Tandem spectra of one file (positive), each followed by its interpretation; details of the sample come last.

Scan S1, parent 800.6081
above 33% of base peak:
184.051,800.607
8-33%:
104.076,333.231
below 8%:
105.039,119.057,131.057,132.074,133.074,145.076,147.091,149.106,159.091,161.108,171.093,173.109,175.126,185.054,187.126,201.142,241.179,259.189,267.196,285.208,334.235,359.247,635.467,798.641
Fragments with one fitting formula: 147.091 C9H11N2+, 145.076 C9H9N2+. No formula scored well. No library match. It comes off at 8.2 min.

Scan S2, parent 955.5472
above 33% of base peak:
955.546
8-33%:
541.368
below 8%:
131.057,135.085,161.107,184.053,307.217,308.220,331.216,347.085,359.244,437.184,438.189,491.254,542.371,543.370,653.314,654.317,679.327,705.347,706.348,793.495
Precursor loses C6H10O5 to 793.495. Fragments with one fitting formula: 161.107 C10H13N2+. No formula scored well. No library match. It comes off at 8.0 min.

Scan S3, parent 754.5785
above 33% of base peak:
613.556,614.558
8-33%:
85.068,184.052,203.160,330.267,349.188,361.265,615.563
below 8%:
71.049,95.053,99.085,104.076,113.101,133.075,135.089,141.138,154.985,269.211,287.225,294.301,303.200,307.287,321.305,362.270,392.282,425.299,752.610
Fragments: 613.556 C41H73O3+, 269.211 C16H29O3+. Ion formula probably C43H81NO7P+. (p = 0.52). It comes off at 8.6 min.

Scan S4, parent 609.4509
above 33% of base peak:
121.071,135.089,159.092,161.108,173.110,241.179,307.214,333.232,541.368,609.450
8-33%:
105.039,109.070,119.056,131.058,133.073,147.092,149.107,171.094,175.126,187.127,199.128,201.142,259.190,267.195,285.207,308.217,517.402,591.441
Fragments with one fitting formula: 159.092 C10H11N2+, 149.107 C9H13N2+, 147.092 C9H11N2+. No formula scored well. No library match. It comes off at 8.0 min.

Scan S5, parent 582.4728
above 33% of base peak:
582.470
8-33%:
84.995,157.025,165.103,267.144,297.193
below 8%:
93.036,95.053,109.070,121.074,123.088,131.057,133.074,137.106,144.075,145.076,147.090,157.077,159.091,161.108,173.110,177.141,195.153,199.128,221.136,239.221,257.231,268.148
Fragments with one fitting formula: 145.076 C9H9N2+. No formula scored well. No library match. It comes off at 8.1 min.

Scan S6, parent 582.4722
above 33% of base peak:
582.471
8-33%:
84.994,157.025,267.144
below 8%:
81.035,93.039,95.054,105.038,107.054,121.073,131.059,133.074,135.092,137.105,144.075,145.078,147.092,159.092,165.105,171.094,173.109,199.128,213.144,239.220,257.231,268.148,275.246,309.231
Fragments with one fitting formula: 159.092 C10H11N2+, 147.092 C9H11N2+, 135.092 C8H11N2+. No formula scored well. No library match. It comes off at 8.1 min.

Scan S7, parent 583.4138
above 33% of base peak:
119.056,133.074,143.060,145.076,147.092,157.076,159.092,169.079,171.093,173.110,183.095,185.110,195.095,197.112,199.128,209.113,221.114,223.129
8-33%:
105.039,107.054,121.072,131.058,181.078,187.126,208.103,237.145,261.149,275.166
Fragments with one fitting formula: 159.092 C10H11N2+, 157.076 C10H9N2+, 145.076 C9H9N2+. No formula scored well. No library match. It comes off at 8.3 min.

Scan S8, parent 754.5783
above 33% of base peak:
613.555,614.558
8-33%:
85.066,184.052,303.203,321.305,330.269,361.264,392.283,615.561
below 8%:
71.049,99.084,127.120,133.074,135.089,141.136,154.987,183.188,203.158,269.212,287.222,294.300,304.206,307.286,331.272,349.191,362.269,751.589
Assigned ions: 613.555 C41H73O3+, 287.222 C16H31O4+, 269.212 C16H29O3+, 71.049 C4H7O+. Ion formula probably C43H81NO7P+. (p = 0.52). It comes off at 8.6 min.

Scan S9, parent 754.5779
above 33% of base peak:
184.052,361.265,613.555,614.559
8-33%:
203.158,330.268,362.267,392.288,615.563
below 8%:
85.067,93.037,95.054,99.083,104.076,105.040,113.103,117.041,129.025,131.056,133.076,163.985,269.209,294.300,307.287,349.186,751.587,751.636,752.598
Ion formula probably C43H81NO7P+. (p = 0.52). It comes off at 8.4 min.

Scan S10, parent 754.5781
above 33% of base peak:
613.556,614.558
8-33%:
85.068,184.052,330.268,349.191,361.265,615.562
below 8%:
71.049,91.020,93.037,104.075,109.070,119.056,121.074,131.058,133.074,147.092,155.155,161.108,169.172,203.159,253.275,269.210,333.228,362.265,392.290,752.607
Precursor loses C2H8NO4P to 613.556. Main product ions: 613.556 C41H73O3+, 71.049 C4H7O+. Ion formula probably C43H81NO7P+. (p = 0.52). It comes off at 8.7 min.

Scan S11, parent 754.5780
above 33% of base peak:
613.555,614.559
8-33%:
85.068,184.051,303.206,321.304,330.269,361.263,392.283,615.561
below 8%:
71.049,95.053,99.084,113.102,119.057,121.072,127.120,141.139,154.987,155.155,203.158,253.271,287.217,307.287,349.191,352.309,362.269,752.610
Assigned ions: 613.555 C41H73O3+, 71.049 C4H7O+. Ion formula probably C43H81NO7P+. (p = 0.52). It comes off at 8.6 min.

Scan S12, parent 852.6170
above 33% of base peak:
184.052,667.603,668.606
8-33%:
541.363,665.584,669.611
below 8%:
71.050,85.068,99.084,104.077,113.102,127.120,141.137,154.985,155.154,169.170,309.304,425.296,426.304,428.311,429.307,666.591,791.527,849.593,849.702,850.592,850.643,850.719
Peaks explained: 667.603 C45H79O3+, 665.584 C38H82O6P+. Ion formula probably C48H87NO9P+. (p = 0.52). It comes off at 8.0 min.

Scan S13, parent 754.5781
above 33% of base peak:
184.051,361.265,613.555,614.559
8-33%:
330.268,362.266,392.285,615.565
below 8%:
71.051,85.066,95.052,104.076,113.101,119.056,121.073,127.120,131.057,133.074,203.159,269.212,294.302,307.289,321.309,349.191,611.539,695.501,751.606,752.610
Fragment formulas: 695.501 C40H72O7P+, 613.555 C41H73O3+, 611.539 C41H71O3+. Ion formula probably C43H81NO7P+. (p = 0.52). It comes off at 8.4 min.

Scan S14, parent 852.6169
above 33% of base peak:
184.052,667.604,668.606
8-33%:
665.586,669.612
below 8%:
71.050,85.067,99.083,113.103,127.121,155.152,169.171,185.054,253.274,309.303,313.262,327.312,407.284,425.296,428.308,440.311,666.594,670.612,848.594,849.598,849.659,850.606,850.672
Assigned ions: 667.604 C45H79O3+, 666.594 C41H81NO3P+. Ion formula probably C48H87NO9P+. (p = 0.52). It comes off at 7.9 min.

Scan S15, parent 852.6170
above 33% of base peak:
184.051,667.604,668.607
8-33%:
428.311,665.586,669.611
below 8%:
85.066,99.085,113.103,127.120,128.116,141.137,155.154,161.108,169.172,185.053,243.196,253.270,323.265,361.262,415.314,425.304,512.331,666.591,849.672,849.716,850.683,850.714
Ion formula probably C48H87NO9P+. (p = 0.52). It comes off at 8.6 min.

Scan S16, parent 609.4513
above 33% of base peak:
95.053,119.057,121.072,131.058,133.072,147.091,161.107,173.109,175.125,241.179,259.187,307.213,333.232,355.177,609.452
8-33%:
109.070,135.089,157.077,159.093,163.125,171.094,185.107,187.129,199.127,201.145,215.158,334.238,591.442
Fragments with one fitting formula: 161.107 C10H13N2+. No formula scored well. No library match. It comes off at 8.7 min.

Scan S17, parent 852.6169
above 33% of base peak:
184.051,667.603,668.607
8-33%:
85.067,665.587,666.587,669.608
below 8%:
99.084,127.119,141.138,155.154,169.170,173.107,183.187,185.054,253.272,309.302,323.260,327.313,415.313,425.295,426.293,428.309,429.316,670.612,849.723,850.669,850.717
Assigned ions: 667.603 C45H79O3+, 665.587 C45H77O3+. Ion formula probably C48H87NO9P+. (p = 0.52). It comes off at 8.6 min.

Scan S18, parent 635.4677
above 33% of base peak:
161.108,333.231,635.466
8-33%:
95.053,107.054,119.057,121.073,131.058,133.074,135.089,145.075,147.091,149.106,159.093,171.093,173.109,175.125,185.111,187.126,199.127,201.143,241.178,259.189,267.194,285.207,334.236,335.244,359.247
No formula scored well. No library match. It comes off at 8.2 min.

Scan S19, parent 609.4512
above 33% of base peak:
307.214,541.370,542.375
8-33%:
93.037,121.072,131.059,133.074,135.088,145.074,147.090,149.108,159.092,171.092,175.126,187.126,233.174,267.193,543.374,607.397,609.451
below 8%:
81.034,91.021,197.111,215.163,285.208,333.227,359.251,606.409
Fragments with one fitting formula: 171.092 C11H11N2+, 159.092 C10H11N2+. No formula scored well. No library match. It comes off at 8.0 min.

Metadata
Organism: Sarcophyton glaucum
MS platform: maXis
Sample metadata: setting: marine, 5-30 m depth; extract: dichloromethane-methanol (1:1); material: soft coral, dried; method: C18 reverse phase, ESI positive, maXis
Data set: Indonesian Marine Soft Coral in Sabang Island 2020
